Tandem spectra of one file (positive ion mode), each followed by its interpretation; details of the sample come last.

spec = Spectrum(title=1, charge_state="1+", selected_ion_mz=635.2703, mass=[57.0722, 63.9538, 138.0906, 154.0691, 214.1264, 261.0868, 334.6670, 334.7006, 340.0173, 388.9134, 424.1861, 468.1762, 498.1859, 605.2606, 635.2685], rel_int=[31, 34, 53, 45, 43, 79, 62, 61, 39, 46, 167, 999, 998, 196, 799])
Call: Mass differences fit CH2O to 605.2606. Likely formula C33H38N4O9 ([M+H]+, ion C33H39N4O9+). Likely class: Tetrapyrroles and derivatives. A better scan would help confirm this. Confidence 0.86. Eluted at 279 s.

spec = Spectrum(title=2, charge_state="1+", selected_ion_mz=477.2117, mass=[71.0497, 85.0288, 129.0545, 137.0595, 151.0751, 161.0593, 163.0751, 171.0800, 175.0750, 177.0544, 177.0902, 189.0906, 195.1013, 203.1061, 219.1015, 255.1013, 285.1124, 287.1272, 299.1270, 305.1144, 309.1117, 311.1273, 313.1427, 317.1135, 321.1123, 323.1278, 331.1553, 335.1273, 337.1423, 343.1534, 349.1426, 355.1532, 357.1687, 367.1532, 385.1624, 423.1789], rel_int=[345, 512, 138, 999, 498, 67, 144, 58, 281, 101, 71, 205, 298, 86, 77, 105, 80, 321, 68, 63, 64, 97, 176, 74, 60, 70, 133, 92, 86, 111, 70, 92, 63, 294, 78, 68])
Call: Mass differences fit C6H10O4 to 331.1553. Likely formula C25H32O9 ([M+H]+, ion C25H33O9+). Confidence 0.85. Eluted at 288 s.

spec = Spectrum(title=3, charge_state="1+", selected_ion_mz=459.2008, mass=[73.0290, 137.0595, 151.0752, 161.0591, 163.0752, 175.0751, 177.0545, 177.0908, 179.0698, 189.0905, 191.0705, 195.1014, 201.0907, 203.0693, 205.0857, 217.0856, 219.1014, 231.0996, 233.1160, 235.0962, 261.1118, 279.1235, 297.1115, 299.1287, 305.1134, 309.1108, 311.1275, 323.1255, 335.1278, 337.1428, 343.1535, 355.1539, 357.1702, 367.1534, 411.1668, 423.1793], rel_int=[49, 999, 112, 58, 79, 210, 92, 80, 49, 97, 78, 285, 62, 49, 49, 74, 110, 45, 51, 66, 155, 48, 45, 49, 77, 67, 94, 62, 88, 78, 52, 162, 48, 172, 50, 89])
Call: Best ion formula, uncertain: C25H31O8+. Confidence 0.86. Eluted at 287 s.

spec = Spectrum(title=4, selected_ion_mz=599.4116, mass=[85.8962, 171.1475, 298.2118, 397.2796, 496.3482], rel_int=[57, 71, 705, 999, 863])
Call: Likely formula C29H54N6O7 ([M+H]+, ion C29H55N6O7+). A better scan would help confirm this. Confidence 0.83. Eluted at 280 s.

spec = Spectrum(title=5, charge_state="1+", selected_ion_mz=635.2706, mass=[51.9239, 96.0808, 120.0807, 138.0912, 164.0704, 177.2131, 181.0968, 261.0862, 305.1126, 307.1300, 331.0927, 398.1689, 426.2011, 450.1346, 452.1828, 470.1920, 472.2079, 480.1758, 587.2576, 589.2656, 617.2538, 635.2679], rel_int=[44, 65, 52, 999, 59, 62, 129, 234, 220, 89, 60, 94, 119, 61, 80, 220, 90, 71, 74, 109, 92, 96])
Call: Mass differences fit CH2O2 to 589.2656. Likely formula C33H38N4O9 ([M+H]+, ion C33H39N4O9+). Confidence 0.89. Eluted at 292 s.

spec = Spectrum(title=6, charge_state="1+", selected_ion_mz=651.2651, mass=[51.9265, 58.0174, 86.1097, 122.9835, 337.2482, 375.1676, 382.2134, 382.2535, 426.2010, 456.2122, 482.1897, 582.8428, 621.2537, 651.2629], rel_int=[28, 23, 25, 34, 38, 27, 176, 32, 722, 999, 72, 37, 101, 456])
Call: Mass differences fit CH2O to 621.2537. Best ion formula, uncertain: C33H39N4O10+. A better scan would help confirm this. Confidence 0.72. Eluted at 284 s.

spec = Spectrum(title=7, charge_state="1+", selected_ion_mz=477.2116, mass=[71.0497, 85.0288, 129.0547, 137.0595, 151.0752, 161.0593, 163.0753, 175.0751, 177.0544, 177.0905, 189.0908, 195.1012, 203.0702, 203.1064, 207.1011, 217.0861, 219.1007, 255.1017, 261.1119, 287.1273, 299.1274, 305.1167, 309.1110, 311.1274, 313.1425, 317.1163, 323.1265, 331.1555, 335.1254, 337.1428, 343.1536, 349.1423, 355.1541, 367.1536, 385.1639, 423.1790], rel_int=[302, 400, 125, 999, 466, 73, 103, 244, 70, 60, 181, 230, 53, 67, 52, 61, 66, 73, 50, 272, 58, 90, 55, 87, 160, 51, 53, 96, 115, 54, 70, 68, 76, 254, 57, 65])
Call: Likely formula C25H32O9 ([M+H]+, ion C25H33O9+). Confidence 0.85. Eluted at 287 s.

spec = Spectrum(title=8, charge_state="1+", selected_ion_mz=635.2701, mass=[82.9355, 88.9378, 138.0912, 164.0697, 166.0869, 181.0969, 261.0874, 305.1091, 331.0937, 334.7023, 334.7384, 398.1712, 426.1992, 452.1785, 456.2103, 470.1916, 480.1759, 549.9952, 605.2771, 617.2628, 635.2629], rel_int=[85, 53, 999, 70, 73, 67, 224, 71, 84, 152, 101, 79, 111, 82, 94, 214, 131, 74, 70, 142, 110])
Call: Likely formula C33H38N4O9 ([M+H]+, ion C33H39N4O9+). Confidence 0.87. Eluted at 291 s.

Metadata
Organism or sample type: Thuja occidentalis
Mass spectrometer: Orbitrap Fusion
Study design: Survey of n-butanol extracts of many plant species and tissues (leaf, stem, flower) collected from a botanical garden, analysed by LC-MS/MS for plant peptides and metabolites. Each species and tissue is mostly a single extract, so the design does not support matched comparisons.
Material: flower
Setting: botanical garden, adult live plants
Project: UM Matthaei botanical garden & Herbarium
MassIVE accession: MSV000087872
